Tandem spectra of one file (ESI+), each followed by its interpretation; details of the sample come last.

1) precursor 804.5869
big peaks: 621.4846; 226.9520; 216.9231; 164.0083 [C2H8NNaO4P+]; 158.9640; 146.9817 [C2H5NaO4P+]; 120.9663; 90.9771; 86.0968 [C5H12N+]; 80.9483
Result: Best ion formula, uncertain: C45H84NNaO7P+. tR 74.2 min.

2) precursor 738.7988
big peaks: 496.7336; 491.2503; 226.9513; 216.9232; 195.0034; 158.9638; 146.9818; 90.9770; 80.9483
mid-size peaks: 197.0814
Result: Unknown. tR 74.5 min.

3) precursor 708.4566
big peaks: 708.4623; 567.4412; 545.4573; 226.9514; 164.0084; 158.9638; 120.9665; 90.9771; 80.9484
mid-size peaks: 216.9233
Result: The ion is C37H68NNaO8P+. tR 74.7 min.

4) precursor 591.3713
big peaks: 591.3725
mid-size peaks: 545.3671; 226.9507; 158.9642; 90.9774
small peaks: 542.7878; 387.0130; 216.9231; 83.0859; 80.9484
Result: Precursor loses CH2O2 to 545.3671. Low-mass fragments fit 83.0859 C6H11+. tR 75.3 min.

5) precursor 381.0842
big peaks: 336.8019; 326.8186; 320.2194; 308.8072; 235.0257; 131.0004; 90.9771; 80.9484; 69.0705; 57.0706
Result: Low-mass fragments fit 69.0705 C5H9+, 57.0706 C4H9+. tR 75.5 min.

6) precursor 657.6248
big peaks: 329.3155; 268.2635 [C17H34NO+]; 90.9770
mid-size peaks: 269.2671; 226.9518; 216.9228; 198.9572; 158.9639; 82.9455; 80.9484
Result: Best ion formula, uncertain: C38H81N4O4+. tR 75.5 min.
Chance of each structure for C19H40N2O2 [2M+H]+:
N,N-dimethyl-3-(tetradecanoylamino)propan-1-amine oxide, CCCCCCCCCCCCCC(=O)NCCC[N+](C)(C)[O-] (0.30)
other (0.70)

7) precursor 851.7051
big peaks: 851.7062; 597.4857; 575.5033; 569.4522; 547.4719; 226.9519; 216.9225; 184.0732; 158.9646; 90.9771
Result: Unassigned. tR 75.6 min.

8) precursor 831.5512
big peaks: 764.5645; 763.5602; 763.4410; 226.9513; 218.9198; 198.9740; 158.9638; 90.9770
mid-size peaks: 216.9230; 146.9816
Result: Unknown. tR 76.1 min.

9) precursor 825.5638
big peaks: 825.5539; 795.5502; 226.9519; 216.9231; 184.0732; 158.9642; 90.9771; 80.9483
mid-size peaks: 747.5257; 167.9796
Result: Unassigned. tR 76.1 min.

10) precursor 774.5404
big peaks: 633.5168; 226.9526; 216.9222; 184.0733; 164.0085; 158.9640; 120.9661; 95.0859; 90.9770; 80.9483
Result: Best ion formula, uncertain: C43H78NNaO7P+. Some main peaks are unassigned, so the spectrum may be mixed. tR 76.4 min.

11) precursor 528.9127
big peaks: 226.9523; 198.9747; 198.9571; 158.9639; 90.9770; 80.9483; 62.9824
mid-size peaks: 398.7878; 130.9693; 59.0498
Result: Reads as inorganic or metal-containing ion. tR 76.4 min.

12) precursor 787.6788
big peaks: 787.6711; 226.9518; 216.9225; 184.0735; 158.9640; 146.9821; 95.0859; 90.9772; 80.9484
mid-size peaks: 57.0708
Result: Low-mass fragments fit 95.0859 C7H11+. tR 76.8 min.

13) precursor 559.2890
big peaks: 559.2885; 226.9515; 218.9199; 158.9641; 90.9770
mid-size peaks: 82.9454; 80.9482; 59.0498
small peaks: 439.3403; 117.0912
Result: Low-mass fragments fit 117.0912 C6H13O2+, 59.0498 C3H7O+. tR 76.9 min.

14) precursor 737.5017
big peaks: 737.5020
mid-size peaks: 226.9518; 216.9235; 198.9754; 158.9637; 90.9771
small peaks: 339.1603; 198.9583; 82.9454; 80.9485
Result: No annotation. tR 77.1 min.

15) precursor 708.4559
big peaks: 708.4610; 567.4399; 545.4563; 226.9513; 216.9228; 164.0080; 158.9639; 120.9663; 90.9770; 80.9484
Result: The ion is C37H68NNaO8P+. tR 77.1 min.

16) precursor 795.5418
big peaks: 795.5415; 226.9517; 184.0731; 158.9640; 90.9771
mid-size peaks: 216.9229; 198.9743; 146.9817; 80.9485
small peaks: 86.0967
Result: Low-mass fragments fit 86.0967 C5H12N+. tR 77.2 min.

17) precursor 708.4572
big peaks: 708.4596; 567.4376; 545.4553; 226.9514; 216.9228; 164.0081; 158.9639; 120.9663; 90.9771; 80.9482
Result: Likely formula C37H68NO8P ([M+Na]+, ion C37H68NNaO8P+). tR 77.5 min.

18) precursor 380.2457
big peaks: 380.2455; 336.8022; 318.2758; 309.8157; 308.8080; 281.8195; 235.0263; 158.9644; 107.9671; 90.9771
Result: No confident match or formula. tR 77.8 min.

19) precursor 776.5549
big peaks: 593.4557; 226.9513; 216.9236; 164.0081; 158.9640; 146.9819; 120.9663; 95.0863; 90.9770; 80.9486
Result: Low-mass fragments fit 95.0863 C7H11+. tR 78.0 min.

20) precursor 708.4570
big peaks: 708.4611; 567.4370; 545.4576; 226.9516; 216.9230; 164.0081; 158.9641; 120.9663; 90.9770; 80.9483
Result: Likely formula C37H68NO8P ([M+Na]+, ion C37H68NNaO8P+). tR 78.1 min.

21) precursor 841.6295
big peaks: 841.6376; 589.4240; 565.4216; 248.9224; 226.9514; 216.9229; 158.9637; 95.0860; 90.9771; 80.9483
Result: Low-mass fragments fit 95.0860 C7H11+. tR 78.6 min.

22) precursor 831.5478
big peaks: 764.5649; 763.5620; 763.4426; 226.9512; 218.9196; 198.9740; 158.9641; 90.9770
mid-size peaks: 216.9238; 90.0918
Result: Low-mass fragments fit 90.0918 C4H12NO+. tR 78.9 min.

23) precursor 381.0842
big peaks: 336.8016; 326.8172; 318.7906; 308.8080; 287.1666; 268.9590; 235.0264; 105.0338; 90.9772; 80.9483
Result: Precursor loses C6H10O4 to 235.0264. tR 79.1 min.

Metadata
Sample origin: Bathymodiolus childressi
Instrument: Q Exactive
Preparation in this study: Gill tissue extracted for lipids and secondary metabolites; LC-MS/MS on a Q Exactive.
Material: gill tissue
Dataset: Bathymodiolus comp
Repository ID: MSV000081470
